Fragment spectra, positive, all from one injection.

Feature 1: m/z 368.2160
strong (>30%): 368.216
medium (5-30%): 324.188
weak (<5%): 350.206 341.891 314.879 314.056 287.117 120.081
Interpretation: Best ion formula, uncertain: C16H31N3NaO5+. Eluted at 3.0 min.
Chance of each structure for C16H31N3O5 [M+Na]+: 0.07 Ile-Thr-Leu, CCC(C)C(N)C(=O)NC(C(=O)NC(CC(C)C)C(=O)O)C(C)O | 0.04 COC(=O)C(CC(C)C)NC(=O)C(NC(=O)C(N)C(C)O)C(C)C (in silico) | 0.89 none of these
Annotated peaks: 120.081 C8H10N+ | 324.188 C14H27N3NaO4+ (C2H4O lost) | 350.206 C16H29N3NaO4+ (H2O lost) | 368.216 C16H31N3NaO5+ precursor

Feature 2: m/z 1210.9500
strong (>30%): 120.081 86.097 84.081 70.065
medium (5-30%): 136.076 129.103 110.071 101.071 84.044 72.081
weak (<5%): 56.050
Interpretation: Small ions: 136.076 C8H10NO+, 129.103 C6H13N2O+, 120.081 C8H10N+, 110.071 C5H8N3+, 101.071 C4H9N2O+, 86.097 C5H12N+, 84.081 C5H10N+, 84.044 C4H6NO+, 72.081 C4H10N+, 70.065 C4H8N+. Commonly read as 136.076 (tyrosine immonium), 120.081 (phenylalanine immonium), 110.071 (histidine immonium), though other structures fit. Eluted at 4.5 min.

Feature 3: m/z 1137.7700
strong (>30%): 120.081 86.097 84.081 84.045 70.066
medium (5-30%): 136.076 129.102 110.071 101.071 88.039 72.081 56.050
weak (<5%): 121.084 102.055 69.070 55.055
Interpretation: Small ions: 136.076 C8H10NO+, 129.102 C6H13N2O+, 120.081 C8H10N+, 110.071 C5H8N3+, 101.071 C4H9N2O+, 88.039 C3H6NO2+, 86.097 C5H12N+, 84.081 C5H10N+, 84.045 C4H6NO+, 72.081 C4H10N+, 70.066 C4H8N+, 56.050 C3H6N+. Commonly read as 136.076 (tyrosine immonium), 120.081 (phenylalanine immonium), 110.071 (histidine immonium), though other structures fit. Eluted at 4.6 min.

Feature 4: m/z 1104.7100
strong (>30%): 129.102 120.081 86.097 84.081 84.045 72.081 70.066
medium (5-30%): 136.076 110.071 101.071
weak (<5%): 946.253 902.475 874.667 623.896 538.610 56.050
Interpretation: Small ions: 136.076 C8H10NO+, 129.102 C6H13N2O+, 120.081 C8H10N+, 110.071 C5H8N3+, 101.071 C4H9N2O+, 86.097 C5H12N+, 84.081 C5H10N+, 84.045 C4H6NO+, 72.081 C4H10N+, 70.066 C4H8N+. Commonly read as 120.081 (phenylalanine immonium), 110.071 (histidine immonium), 86.097 (leucine or isoleucine immonium), though other structures fit. Eluted at 4.7 min.

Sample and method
Organism or sample type: Mus musculus
Instrument: Q Exactive
Preparation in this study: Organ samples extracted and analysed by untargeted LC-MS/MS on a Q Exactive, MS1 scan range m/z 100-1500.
Sample: sex: female; material: trachea
Dataset: ABX 3D Mouse Plates 22-28
